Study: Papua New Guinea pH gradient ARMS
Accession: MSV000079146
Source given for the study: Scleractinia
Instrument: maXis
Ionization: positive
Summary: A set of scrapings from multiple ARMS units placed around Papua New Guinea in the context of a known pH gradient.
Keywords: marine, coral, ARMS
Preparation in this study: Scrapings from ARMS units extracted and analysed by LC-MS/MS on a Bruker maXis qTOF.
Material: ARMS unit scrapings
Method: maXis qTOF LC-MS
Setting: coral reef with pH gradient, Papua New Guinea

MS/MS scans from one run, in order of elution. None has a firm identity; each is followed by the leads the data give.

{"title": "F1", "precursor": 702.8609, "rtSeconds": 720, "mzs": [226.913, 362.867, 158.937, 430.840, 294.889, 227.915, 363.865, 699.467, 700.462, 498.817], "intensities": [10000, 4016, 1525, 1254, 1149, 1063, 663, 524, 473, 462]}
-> Likely salt cluster ion: C10H6O16F6Na9+. A better scan would help confirm this. Confidence 0.89.

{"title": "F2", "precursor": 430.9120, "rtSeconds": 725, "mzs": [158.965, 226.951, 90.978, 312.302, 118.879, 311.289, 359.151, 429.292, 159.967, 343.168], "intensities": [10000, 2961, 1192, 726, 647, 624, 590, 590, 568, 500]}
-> Likely inorganic or metal-containing ion. Confidence 0.80.

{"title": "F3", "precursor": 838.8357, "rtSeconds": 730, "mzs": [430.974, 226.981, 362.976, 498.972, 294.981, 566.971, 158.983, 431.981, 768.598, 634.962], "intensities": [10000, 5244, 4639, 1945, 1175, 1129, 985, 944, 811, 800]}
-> Likely salt cluster ion: C12H8O20F6Na11+. A better scan would help confirm this. Confidence 0.88.

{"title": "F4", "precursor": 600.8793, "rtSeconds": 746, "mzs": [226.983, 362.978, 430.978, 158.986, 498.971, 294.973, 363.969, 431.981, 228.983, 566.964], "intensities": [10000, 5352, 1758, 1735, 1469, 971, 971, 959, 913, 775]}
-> Likely inorganic or metal-containing ion. A better scan would help confirm this. Confidence 0.74.

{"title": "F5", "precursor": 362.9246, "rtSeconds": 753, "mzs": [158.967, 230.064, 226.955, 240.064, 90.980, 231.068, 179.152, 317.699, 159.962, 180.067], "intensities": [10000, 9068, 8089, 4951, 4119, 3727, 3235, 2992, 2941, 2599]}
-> Likely inorganic or metal-containing ion. A better scan would help confirm this. Confidence 0.73.

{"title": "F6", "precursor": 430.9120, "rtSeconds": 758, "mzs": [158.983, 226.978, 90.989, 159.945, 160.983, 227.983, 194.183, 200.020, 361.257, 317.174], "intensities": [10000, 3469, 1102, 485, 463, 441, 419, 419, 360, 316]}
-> Likely inorganic or metal-containing ion. Confidence 0.80.

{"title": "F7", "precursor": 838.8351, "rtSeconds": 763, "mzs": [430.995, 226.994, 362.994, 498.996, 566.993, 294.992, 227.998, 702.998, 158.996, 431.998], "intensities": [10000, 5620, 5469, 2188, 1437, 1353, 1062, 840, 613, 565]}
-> Likely salt cluster ion: C12H8O20F6Na11+. A better scan would help confirm this. Confidence 0.91.

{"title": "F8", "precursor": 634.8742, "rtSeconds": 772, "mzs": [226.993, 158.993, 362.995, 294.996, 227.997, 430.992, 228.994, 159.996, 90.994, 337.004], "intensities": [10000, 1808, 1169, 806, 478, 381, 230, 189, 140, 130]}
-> Likely inorganic or metal-containing ion. A better scan would help confirm this. Confidence 0.70.

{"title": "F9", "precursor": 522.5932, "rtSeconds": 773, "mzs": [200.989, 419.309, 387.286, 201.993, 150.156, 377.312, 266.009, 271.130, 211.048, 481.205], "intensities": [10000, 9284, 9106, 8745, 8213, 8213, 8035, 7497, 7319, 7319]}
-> Best ion formula, uncertain: C36H76N+. A better scan would help confirm this.

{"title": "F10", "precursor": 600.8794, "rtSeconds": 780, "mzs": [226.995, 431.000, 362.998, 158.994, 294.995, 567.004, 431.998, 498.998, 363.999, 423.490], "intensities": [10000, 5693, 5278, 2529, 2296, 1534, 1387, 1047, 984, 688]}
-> Likely inorganic or metal-containing ion. A better scan would help confirm this. Confidence 0.75.

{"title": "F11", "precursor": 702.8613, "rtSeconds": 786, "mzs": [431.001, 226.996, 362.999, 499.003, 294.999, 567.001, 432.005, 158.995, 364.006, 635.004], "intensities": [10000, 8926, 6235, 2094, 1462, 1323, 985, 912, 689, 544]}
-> Likely salt cluster ion: C7H14O21P2Na9+. A better scan would help confirm this. Confidence 0.74.

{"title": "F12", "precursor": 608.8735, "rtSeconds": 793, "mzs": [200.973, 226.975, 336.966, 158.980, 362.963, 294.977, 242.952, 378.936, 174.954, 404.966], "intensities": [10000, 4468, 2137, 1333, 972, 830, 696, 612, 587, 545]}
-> Likely inorganic or metal-containing ion. A better scan would help confirm this. Confidence 0.69.
